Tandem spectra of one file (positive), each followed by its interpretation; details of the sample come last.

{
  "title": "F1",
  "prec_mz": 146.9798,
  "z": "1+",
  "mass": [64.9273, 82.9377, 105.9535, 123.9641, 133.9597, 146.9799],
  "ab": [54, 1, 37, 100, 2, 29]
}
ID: Reads as inorganic or metal-containing ion. (p = 0.80). Observed at 309 s.

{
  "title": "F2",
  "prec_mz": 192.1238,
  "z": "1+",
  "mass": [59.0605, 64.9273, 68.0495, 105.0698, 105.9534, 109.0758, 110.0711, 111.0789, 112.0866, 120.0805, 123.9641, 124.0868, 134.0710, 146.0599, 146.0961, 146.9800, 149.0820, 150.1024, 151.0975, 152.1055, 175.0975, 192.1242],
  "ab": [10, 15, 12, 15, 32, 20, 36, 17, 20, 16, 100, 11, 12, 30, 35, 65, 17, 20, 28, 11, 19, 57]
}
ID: Ion formula probably C9H14N5+. Observed at 305 s.

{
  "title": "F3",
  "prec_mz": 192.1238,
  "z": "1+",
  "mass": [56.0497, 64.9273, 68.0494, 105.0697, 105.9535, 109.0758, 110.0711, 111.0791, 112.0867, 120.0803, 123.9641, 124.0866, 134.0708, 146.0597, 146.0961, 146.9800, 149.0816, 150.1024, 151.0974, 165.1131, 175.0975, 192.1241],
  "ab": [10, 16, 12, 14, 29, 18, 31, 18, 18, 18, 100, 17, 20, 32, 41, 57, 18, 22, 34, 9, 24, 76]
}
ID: Ion formula probably C9H14N5+. Observed at 282 s.

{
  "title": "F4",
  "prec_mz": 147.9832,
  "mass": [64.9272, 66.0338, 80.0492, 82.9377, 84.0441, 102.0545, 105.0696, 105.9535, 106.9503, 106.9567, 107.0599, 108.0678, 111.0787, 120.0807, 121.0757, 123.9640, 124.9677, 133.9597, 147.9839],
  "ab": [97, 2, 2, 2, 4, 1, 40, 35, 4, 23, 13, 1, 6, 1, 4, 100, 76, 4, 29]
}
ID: Reads as inorganic or metal-containing ion. (p = 0.80). Observed at 294 s.

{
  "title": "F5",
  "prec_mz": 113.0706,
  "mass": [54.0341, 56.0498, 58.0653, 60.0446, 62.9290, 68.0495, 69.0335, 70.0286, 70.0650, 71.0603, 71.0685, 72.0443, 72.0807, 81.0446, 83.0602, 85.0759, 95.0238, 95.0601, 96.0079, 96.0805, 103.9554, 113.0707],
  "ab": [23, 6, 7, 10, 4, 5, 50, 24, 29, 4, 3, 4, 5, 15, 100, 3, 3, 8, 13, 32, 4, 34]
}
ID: Ion C5H9N2O+, likely [M+H]+ of C5H8N2O; structure open. (p = 0.73). Observed at 306 s.
Peak assignments: 54.0341 = C3H4N+ (C2H5NO lost); 56.0498 = C3H6N+ (C2H3NO lost); 58.0653 = C3H8N+ (C2HNO lost); 60.0446 = C2H6NO+ (C3H3N lost); 68.0495 = C4H6N+ (CH3NO lost); 69.0335 = C4H5O+ (CH4N2 lost); 70.0286 = C3H4NO+ (C2H5N lost); 70.0650 = C4H8N+ (HNCO lost); 72.0443 = C3H6NO+ (C2H3N lost); 81.0446 = C4H5N2+ (CH4O lost); 83.0602 = C4H7N2+ (CH2O lost); 95.0601 = C5H7N2+ (H2O lost); 113.0707 = C5H9N2O+ (precursor)
Candidates for C5H8N2O [M+H]+, with the chance of each: 2H-pyrimidin-1-ylmethanol, OCN1C=CC=NC1 13%; other 87%

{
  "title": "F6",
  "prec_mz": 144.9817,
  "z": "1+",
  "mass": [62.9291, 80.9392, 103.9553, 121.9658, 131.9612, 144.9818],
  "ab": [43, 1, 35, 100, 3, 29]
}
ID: Reads as inorganic or metal-containing ion. (p = 0.80). Observed at 287 s.

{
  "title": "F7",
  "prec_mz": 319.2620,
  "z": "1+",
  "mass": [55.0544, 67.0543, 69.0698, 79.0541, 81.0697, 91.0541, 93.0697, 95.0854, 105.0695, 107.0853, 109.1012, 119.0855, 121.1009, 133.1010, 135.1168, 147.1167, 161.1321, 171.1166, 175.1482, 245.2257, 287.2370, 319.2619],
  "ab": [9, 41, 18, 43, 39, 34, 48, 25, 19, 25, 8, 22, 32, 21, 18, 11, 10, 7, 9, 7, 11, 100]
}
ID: Tentatively the lipid FA 20:3;O methyl ester (C21H36O3, [M+H-H2O]+). (p = 0.73). Observed at 305 s.
Peak assignments: 55.0544 = C4H7+; 67.0543 = C5H7+; 69.0698 = C5H9+; 79.0541 = C6H7+; 81.0697 = C6H9+; 91.0541 = C7H7+; 93.0697 = C7H9+; 95.0854 = C7H11+; 105.0695 = C8H9+; 107.0853 = C8H11+; 109.1012 = C8H13+; 119.0855 = C9H11+; 121.1009 = C9H13+; 133.1010 = C10H13+; 135.1168 = C10H15+; 147.1167 = C11H15+; 161.1321 = C12H17+; 171.1166 = C13H15+; 175.1482 = C13H19+; 245.2257 = C18H29+ (C3H6O2 lost); 287.2370 = C20H31O+ (CH4O lost); 319.2619 = C21H35O2+ (precursor)

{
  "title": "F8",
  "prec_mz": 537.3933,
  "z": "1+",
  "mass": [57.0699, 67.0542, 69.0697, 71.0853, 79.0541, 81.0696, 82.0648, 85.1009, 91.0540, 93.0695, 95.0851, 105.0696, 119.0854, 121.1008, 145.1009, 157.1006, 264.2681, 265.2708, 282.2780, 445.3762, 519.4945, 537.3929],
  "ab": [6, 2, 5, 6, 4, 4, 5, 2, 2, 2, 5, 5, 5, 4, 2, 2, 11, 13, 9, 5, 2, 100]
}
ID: Ion formula probably C36H49N4+. Another ion of the same compound would help confirm this. (p = 0.90). Observed at 300 s.
Peak assignments: 57.0699 = C4H9+; 67.0542 = C5H7+; 69.0697 = C5H9+; 71.0853 = C5H11+; 79.0541 = C6H7+; 81.0696 = C6H9+; 82.0648 = C5H8N+; 85.1009 = C6H13+; 91.0540 = C7H7+; 93.0695 = C7H9+; 95.0851 = C7H11+; 105.0696 = C8H9+; 119.0854 = C9H11+; 121.1008 = C9H13+; 145.1009 = C11H13+; 157.1006 = C12H13+; 264.2681 = C18H34N+; 537.3929 = C36H49N4+ (precursor)

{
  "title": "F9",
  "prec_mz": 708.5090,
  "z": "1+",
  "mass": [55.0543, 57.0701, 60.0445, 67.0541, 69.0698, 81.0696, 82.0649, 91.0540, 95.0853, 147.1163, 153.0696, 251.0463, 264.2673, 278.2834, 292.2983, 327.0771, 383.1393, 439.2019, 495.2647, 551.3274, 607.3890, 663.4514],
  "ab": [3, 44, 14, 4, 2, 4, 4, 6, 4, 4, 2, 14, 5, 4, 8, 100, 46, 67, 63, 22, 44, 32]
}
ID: Neutral losses: C2H7N to 663.4514. Small ions: 91.0540 C7H7+, 60.0445 C2H6NO+, 57.0701 C4H9+. No confident formula. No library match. Observed at 297 s.

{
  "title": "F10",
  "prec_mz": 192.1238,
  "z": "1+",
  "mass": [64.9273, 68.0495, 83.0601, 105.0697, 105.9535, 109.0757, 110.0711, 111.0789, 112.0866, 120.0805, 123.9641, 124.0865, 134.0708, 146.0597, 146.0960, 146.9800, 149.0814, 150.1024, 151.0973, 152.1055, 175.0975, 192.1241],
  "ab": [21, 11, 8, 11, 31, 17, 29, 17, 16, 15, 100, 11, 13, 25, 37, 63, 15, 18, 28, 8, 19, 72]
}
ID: Ion formula probably C9H14N5+. Observed at 293 s.

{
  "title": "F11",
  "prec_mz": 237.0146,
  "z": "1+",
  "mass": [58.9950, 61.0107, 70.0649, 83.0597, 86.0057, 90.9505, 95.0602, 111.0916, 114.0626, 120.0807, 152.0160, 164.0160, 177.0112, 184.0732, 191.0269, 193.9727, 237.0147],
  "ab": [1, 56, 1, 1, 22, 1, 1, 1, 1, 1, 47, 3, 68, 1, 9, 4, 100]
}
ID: [M+H]+ of C10H8N2OS2; best candidate, uncertain: 2-(4,5-dihydro-1,3-thiazol-2-yl)-1,3-benzothiazol-6-ol, Oc1ccc2nc(C3=NCCS3)sc2c1. (p = 0.54). Observed at 304 s.
Peak assignments: 61.0107 = C2H5S+; 86.0057 = C3H4NS+; 152.0160 = C7H6NOS+ (C3H3NS lost); 164.0160 = C8H6NOS+ (C2H3NS lost); 177.0112 = C8H5N2OS+ (C2H4S lost); 191.0269 = C9H7N2OS+ (CH2S lost); 237.0147 = C10H9N2OS2+ (precursor)
Candidates for C10H8N2OS2 [M+H]+, with the chance of each: 2-(4,5-dihydro-1,3-thiazol-2-yl)-1,3-benzothiazol-6-ol, Oc1ccc2nc(C3=NCCS3)sc2c1 54%; other 46%

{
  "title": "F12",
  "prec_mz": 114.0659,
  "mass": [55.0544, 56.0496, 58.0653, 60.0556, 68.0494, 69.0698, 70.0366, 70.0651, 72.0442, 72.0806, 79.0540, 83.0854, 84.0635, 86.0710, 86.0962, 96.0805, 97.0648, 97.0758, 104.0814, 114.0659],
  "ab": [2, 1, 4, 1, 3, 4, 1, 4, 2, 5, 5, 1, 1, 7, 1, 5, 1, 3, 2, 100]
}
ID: The ion is C4H8N3O+. Observed at 287 s.

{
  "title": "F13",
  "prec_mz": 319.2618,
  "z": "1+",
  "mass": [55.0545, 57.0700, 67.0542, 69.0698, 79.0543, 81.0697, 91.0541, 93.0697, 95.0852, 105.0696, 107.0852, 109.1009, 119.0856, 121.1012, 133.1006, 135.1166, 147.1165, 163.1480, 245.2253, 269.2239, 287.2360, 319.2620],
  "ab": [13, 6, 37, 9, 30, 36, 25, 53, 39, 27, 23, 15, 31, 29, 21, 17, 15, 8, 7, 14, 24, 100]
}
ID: Tentatively the lipid FA 20:3;O methyl ester (C21H36O3, [M+H-H2O]+). (p = 0.73). Observed at 294 s.
Peak assignments: 55.0545 = C4H7+; 57.0700 = C4H9+; 67.0542 = C5H7+; 69.0698 = C5H9+; 79.0543 = C6H7+; 81.0697 = C6H9+; 91.0541 = C7H7+; 93.0697 = C7H9+; 95.0852 = C7H11+; 105.0696 = C8H9+; 107.0852 = C8H11+; 109.1009 = C8H13+; 119.0856 = C9H11+; 121.1012 = C9H13+; 133.1006 = C10H13+; 135.1166 = C10H15+; 147.1165 = C11H15+; 163.1480 = C12H19+; 245.2253 = C18H29+ (C3H6O2 lost); 287.2360 = C20H31O+ (CH4O lost); 319.2620 = C21H35O2+ (precursor)

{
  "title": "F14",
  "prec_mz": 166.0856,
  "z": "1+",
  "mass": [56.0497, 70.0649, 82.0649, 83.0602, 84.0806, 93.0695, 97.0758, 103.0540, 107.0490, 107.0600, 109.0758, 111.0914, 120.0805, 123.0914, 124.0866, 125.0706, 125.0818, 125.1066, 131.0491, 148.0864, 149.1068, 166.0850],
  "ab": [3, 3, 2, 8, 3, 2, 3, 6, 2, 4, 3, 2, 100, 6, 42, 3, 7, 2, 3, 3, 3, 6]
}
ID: Likely Phenylalanine, NC(Cc1ccccc1)C(=O)O (C9H11NO2, [M+H]+). (p = 0.88). Observed at 295 s.
Peak assignments: 103.0540 = C8H7+ (CH5NO2 lost); 120.0805 = C8H10N+ phenylalanine immonium; 166.0850 = C9H12NO2+ (precursor)
Candidates for C9H11NO2 [M+H]+, with the chance of each: Phenylalanine, NC(Cc1ccccc1)C(=O)O 88%; other 12%

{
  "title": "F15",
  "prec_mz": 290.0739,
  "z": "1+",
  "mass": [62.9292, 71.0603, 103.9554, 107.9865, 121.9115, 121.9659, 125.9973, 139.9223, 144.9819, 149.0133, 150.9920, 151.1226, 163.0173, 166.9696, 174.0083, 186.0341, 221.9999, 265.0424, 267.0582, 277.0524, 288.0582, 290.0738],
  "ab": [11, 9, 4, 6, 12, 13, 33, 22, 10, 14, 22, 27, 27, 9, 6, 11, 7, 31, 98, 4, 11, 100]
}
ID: Small ions: 71.0603 C3H7N2+. No confident formula. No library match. Observed at 303 s.

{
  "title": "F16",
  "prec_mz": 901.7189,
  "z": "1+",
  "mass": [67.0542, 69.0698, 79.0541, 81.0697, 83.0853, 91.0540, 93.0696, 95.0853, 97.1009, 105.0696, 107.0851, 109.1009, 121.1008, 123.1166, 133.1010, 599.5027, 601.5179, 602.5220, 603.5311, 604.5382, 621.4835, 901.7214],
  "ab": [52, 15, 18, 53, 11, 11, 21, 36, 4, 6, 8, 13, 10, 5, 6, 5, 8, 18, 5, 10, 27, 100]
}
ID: Ion formula probably C57H98NaO6+. Observed at 290 s.
Peak assignments: 67.0542 = C5H7+; 69.0698 = C5H9+; 79.0541 = C6H7+; 81.0697 = C6H9+; 83.0853 = C6H11+; 91.0540 = C7H7+; 93.0696 = C7H9+; 95.0853 = C7H11+; 97.1009 = C7H13+; 105.0696 = C8H9+; 107.0851 = C8H11+; 109.1009 = C8H13+; 121.1008 = C9H13+; 123.1166 = C9H15+; 133.1010 = C10H13+; 599.5027 = C39H67O4+; 601.5179 = C39H69O4+; 621.4835 = C39H66NaO4+; 901.7214 = C57H98NaO6+ (precursor)

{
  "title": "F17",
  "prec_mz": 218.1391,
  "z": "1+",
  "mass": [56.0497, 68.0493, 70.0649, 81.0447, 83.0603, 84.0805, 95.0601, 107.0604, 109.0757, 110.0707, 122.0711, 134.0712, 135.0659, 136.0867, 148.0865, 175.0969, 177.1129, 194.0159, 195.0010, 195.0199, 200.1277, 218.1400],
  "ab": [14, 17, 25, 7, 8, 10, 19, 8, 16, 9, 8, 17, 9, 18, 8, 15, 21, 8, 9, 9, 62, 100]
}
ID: The ion is C11H16N5+. A better scan would help confirm this. (p = 0.93). Observed at 294 s.
Peak assignments: 56.0497 = C3H6N+; 68.0493 = C4H6N+; 70.0649 = C4H8N+; 81.0447 = C4H5N2+; 83.0603 = C4H7N2+; 84.0805 = C5H10N+; 95.0601 = C5H7N2+; 107.0604 = C6H7N2+; 109.0757 = C6H9N2+; 110.0707 = C5H8N3+; 122.0711 = C6H8N3+ (C5H8N2 lost); 134.0712 = C7H8N3+ (C4H8N2 lost); 135.0659 = C6H7N4+ (C5H9N lost); 136.0867 = C7H10N3+ (C4H6N2 lost); 148.0865 = C8H10N3+ (C3H6N2 lost); 175.0969 = C9H11N4+ (C2H5N lost); 218.1400 = C11H16N5+ (precursor)

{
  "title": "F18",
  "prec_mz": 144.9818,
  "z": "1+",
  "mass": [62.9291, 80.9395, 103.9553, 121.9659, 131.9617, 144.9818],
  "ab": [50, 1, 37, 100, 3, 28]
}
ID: Reads as inorganic or metal-containing ion. (p = 0.80). Observed at 298 s.

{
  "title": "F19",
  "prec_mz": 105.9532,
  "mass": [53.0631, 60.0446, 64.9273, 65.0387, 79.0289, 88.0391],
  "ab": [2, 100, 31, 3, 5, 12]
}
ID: No confident formula. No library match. Observed at 307 s.

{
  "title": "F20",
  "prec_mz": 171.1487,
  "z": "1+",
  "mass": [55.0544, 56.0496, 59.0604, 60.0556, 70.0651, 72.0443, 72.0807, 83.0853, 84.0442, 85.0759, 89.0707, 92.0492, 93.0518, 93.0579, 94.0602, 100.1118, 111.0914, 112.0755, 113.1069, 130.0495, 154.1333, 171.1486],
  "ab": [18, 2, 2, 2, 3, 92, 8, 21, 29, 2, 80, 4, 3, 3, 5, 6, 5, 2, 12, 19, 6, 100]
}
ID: Ion C9H19N2O+, likely [M+H]+ of C9H18N2O; structure open. (p = 0.87). Observed at 292 s.
Peak assignments: 55.0544 = C4H7+; 72.0443 = C3H6NO+ (C6H13N lost); 72.0807 = C4H10N+ (C5H9NO lost); 83.0853 = C6H11+ (C3H8N2O lost); 84.0442 = C4H6NO+ (C5H13N lost); 89.0707 = C3H9N2O+ (C6H10 lost); 92.0492 = C6H6N+ (C3H13NO lost); 100.1118 = C6H14N+ (C3H5NO lost); 111.0914 = C6H11N2+ (C3H8O lost); 113.1069 = C6H13N2+ (C3H6O lost); 171.1486 = C9H19N2O+ (precursor)
Candidates for C9H18N2O [M+H]+, with the chance of each: 3-Cyclohexyl-1,1-dimethylurea, CN(C)C(=O)NC1CCCCC1 27%; other 73%

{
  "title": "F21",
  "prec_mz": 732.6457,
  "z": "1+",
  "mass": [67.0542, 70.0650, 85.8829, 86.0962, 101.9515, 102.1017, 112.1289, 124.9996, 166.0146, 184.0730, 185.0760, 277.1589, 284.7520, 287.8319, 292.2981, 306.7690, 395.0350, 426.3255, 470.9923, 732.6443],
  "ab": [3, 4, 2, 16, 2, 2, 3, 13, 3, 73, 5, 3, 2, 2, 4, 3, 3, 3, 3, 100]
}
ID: Small ions: 86.0962 C5H12N+, 70.0650 C4H8N+. No confident formula. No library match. Observed at 302 s.

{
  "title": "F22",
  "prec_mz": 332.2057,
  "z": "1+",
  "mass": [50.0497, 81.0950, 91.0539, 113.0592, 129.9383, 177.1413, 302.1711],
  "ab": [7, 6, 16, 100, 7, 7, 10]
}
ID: Ion formula probably C16H30NO6+. A better scan would help confirm this. (p = 0.88). Observed at 304 s.
Peak assignments: 91.0539 = C7H7+; 113.0592 = C6H9O2+

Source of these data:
Organism: Mus musculus
Instrument: Q Exactive
Study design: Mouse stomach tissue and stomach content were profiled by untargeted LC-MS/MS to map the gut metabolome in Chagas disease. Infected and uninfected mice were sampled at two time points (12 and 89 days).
Material: stomach tissue
Method: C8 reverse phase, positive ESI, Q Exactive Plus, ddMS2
Health: uninfected
Time: 89 days
Stomach position: middle
Title: Mice GIMap Stomach Positive
